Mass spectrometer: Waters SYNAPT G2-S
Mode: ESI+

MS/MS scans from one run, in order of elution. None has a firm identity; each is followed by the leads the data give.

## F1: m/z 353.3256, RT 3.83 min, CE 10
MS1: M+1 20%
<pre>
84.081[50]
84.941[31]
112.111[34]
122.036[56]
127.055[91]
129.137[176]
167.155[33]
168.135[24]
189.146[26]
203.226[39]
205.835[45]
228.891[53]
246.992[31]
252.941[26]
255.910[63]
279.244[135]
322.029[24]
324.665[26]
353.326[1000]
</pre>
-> No formula scored well. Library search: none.

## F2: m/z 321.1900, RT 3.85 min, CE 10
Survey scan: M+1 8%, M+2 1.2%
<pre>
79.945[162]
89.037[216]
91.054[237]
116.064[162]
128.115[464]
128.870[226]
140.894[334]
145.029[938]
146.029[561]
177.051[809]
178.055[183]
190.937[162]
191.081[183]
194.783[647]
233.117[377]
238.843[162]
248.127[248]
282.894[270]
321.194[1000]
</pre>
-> Likely formula C16H24N4O3 ([M+H]+, ion C16H25N4O3+).

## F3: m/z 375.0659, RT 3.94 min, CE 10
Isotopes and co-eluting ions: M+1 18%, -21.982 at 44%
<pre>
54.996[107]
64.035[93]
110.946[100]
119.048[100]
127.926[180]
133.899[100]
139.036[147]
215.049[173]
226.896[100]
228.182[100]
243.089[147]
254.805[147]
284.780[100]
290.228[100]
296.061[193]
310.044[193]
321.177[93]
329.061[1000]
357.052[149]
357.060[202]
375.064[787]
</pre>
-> Precursor loses CH2O2 to 329.061. No formula scored well. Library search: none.

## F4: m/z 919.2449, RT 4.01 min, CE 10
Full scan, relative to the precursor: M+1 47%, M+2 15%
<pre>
112.846[37]
178.158[41]
251.185[83] C12H27O5+
255.285[45]
303.048[1000] C15H11O7+
304.053[214]
308.924[43]
321.367[51]
346.073[102]
359.946[59]
437.180[63] C22H29O9+
449.519[49]
465.100[127] C21H21O12+
465.108[65]
465.935[61]
467.108[45]
547.141[51] C26H27O13+
551.628[132]
596.188[39]
631.102[35]
754.925[63]
757.196[269] C36H37O18+
758.188[39]
758.354[57]
834.943[73]
862.219[142] C39H42O22+•
877.290[106]
919.245[704] C42H47O23+ (precursor)
</pre>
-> Likely Delphinidin-3-coumaroyl rutinoside-5-glucoside, CC1OC(OCC2OC(Oc3cc4c(OC5OC(CO)C(O)C(O)C5O)cc(O)cc4[o+]c3-c3cc(O)c(O)c(O)c3)C(O)C(O)C2O)C(O)C(O)C1OC(=O)C=Cc1ccc(O)cc1 or a close isomer (C42H47O23, [M]+). Likely class: Flavonoids. (p = 0.81).
Ranked candidates for C42H47O23 [M]+: Delphinidin-3-coumaroyl rutinoside-5-glucoside, CC1OC(OCC2OC(Oc3cc4c(OC5OC(CO)C(O)C(O)C5O)cc(O)cc4[o+]c3-c3cc(O)c(O)c(O)c3)C(O)C(O)C2O)C(O)C(O)C1OC(=O)C=Cc1ccc(O)cc1 43%; CC1OC(OCC2OC(Oc3cc4c(OC5OC(O)C(O)C(O)C5CO)cc(O)cc4[o+]c3-c3cc(O)c(O)c(O)c3)C(O)C(O)C2O)C(O)C(O)C1OC(=O)C=Cc1ccc(O)cc1 8%; CC1OC(OCC2OC(Oc3cc4c(OC5OC(CO)C(O)C(O)C5O)cc(O)cc4[o+]c3-c3cc(O)c(O)c(O)c3)C(O)C(OC(=O)C=Cc3ccc(O)cc3)C2O)C(O)C(O)C1O 6%; CC1OC(OCC2OC(Oc3cc4c(OC5OC(CO)C(O)C(O)C5O)cc(O)cc4[o+]c3-c3cc(O)c(O)c(O)c3)C(O)C(O)C2O)C(O)C(OC(=O)C=Cc2ccc(O)cc2)C1O 5%; none of these 38%

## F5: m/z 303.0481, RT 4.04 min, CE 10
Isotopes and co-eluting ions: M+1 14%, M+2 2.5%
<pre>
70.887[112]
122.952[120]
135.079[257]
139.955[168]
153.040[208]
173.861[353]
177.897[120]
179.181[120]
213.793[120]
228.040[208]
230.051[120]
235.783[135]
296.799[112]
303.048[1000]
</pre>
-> Ion formula probably C15H11O7+. May be an in-source fragment.

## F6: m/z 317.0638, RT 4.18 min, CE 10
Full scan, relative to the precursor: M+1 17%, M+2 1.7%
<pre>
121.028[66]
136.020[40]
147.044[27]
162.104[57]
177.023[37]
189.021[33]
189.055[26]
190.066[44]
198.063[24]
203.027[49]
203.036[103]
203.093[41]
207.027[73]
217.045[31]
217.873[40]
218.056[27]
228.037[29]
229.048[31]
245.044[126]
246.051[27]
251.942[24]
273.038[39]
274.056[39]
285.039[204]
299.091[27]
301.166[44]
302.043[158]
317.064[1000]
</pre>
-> Ion formula C16H13O7+; adduct and structure open. May be an in-source fragment.

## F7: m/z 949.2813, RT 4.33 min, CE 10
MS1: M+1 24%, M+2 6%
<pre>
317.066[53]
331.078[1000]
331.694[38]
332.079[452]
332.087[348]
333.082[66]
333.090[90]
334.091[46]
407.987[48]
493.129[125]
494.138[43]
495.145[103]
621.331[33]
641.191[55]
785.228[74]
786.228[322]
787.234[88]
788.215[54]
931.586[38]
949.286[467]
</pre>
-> Likely formula C44H51O23 ([M]+, ion C44H51O23+). What was isolated is the M+2 isotope of that ion. (p = 0.73)

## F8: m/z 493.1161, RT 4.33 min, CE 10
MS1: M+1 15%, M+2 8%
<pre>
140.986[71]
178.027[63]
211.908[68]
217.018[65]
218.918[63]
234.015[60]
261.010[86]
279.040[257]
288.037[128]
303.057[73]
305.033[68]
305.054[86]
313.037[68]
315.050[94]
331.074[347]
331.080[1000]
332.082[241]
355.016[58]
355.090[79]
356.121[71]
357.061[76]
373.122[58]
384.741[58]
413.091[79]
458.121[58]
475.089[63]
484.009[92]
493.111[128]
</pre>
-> Likely multiply charged ion. This ion alone may not settle the call. (p = 0.90)

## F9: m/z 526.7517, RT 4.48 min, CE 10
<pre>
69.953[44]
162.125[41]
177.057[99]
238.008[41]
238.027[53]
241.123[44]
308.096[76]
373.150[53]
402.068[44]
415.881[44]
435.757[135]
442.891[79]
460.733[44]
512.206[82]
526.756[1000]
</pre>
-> Likely multiply charged ion. This ion alone may not settle the call. (p = 0.90) The spectrum may be mixed.

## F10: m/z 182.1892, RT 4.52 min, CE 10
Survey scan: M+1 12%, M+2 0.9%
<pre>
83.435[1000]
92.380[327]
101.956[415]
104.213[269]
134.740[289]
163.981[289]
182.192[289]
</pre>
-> Ion formula probably C12H24N+. A better scan would help confirm this. Much of the strong signal is not assigned to this ion.

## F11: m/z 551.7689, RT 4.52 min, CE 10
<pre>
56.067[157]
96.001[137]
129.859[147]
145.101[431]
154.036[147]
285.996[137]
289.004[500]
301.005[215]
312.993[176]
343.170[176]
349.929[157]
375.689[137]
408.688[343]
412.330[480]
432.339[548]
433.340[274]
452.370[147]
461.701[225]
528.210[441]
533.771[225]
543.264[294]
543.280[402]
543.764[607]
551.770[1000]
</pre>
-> Likely multiply charged ion. This ion alone may not settle the call. (p = 0.90) The spectrum may be mixed.

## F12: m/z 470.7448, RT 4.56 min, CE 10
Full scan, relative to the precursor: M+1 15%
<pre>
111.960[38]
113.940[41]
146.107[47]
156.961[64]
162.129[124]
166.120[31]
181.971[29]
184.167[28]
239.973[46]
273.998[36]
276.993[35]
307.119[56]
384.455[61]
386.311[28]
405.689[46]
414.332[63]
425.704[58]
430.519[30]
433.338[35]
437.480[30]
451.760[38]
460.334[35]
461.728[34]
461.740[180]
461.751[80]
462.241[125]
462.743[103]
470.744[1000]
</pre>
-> Likely multiply charged ion. This ion alone may not settle the call. (p = 0.90)

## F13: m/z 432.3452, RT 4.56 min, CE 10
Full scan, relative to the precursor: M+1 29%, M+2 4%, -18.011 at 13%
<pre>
120.079[9]
123.118[8]
140.107[10] C8H14NO+
161.132[17] C12H17+
162.127[90] C11H16N+
163.132[10]
253.194[9]
255.208[20]
271.206[13] C19H27O+
273.221[15] C19H29O+
396.324[40] C27H42NO+ (loss of 2 H2O)
397.329[13]
414.334[254] C27H44NO2+ (loss of H2O)
415.339[79]
432.345[1000] C27H46NO3+ (precursor)
</pre>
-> Ion formula probably C27H46NO3+. A better scan would help confirm this. (p = 0.89)

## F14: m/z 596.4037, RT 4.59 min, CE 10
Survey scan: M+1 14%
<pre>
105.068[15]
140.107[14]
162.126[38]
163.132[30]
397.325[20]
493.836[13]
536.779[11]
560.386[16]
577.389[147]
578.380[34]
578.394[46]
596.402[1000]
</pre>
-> Ion formula probably C33H56NO8+. What was isolated is the M+2 isotope of that ion.

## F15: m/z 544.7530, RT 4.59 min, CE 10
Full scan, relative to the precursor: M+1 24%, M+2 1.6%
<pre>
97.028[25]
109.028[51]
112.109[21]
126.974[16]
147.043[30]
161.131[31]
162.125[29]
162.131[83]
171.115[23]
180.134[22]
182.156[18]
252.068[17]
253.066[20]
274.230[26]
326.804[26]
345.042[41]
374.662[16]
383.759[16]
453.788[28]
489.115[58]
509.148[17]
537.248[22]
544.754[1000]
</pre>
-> Likely multiply charged ion. This ion alone may not settle the call. (p = 0.90)

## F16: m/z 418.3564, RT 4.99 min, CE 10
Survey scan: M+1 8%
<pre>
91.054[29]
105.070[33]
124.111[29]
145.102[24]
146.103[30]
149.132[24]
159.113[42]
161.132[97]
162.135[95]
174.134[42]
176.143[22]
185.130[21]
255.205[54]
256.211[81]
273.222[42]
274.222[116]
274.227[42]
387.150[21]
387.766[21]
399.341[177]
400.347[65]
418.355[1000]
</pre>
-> Ion formula probably C27H46NO2+. What was isolated is the M+2 isotope of that ion.

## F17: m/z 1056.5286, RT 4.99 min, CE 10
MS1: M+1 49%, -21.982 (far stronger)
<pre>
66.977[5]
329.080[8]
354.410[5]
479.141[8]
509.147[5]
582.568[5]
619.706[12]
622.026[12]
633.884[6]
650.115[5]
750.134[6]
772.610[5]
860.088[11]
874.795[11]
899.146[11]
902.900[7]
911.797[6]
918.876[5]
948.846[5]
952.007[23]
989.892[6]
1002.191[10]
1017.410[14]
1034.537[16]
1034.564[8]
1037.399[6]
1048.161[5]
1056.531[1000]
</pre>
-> Ion formula probably C50H83NNaO21+.

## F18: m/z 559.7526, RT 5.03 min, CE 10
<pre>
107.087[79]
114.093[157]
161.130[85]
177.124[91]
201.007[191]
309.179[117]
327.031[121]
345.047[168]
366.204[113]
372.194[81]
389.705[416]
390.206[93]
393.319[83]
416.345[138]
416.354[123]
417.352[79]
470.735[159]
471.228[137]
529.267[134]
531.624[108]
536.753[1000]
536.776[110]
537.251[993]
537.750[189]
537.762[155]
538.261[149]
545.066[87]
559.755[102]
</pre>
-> Likely multiply charged ion. This ion alone may not settle the call. (p = 0.90) The spectrum may be mixed.

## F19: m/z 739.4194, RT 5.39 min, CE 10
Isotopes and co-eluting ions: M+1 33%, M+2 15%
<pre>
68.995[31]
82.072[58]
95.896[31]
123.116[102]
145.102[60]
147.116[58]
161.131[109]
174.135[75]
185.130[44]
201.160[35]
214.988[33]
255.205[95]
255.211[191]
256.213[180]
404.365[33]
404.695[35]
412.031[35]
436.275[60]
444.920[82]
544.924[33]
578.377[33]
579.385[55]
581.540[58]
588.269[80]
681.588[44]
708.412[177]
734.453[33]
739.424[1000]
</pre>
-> No formula scored well. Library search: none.
